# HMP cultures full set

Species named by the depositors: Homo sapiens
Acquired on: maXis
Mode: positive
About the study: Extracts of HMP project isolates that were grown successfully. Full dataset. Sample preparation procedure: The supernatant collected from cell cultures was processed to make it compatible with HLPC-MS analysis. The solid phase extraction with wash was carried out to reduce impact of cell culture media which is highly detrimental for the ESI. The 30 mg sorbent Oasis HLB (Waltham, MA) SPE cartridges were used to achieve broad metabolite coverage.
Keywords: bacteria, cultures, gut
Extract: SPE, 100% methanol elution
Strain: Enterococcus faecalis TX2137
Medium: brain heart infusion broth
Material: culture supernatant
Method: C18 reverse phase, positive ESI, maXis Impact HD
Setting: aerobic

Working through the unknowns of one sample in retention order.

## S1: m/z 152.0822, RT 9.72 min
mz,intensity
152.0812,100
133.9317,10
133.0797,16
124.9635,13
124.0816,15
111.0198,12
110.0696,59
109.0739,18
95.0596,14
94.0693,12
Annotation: C7H10N3O+; most likely C7H9N3O as [M+H]+. No structure assigned.

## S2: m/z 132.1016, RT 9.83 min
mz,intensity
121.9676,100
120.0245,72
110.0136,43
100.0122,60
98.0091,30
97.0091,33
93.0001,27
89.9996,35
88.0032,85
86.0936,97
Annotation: The ion is C6H14NO2+. Some main peaks are unassigned, so the spectrum may be mixed.

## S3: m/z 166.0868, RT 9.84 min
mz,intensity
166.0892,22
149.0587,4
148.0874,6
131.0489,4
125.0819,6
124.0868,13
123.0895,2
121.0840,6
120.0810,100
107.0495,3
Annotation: Likely Phenylalanine, NC(Cc1ccccc1)C(=O)O (C9H11NO2, [M+H]+). Estimated probability 0.89.
Fragment ions: 120.0810 C8H10N+ phenylalanine immonium; 149.0587 C9H9O2+ loss of NH3
Structure candidates for C9H11NO2 [M+H]+, most likely first: Phenylalanine, NC(Cc1ccccc1)C(=O)O, p=0.89; none of these, p=0.11

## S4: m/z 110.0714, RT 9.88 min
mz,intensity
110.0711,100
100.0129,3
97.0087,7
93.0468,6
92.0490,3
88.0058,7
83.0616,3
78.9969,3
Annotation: The ion is C5H8N3+. This scan alone may not settle the call.

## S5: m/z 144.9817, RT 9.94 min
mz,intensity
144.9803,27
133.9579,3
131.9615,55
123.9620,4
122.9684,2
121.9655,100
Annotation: Likely inorganic or metal-containing ion. Estimated probability 0.80.

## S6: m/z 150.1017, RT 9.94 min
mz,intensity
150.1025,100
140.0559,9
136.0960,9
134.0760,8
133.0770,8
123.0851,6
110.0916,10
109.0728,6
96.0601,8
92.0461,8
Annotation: Best ion formula, uncertain: C8H12N3+. This scan alone may not settle the call.

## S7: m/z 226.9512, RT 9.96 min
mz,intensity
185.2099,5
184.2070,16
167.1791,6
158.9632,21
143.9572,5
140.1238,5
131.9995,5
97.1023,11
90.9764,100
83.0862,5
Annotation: Reads as salt cluster ion (C3H3O6Na4+). Estimated probability 0.97.

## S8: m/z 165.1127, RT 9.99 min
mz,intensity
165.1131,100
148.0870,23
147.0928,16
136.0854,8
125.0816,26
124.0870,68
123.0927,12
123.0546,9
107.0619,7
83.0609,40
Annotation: The ion is C8H13N4+. This scan alone may not settle the call. Estimated probability 0.93.
Fragment ions: 83.0609 C4H7N2+ loss of C4H6N2; 124.0870 C6H10N3+ loss of C2H3N; 125.0816 C5H9N4+ loss of C3H4; 136.0854 C7H10N3+ loss of CH3N; 148.0870 C8H10N3+ loss of NH3; 165.1131 precursor

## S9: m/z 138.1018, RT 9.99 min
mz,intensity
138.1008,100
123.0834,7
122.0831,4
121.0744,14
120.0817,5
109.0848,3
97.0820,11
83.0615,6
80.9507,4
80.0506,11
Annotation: The ion is C7H12N3+. This scan alone may not settle the call.
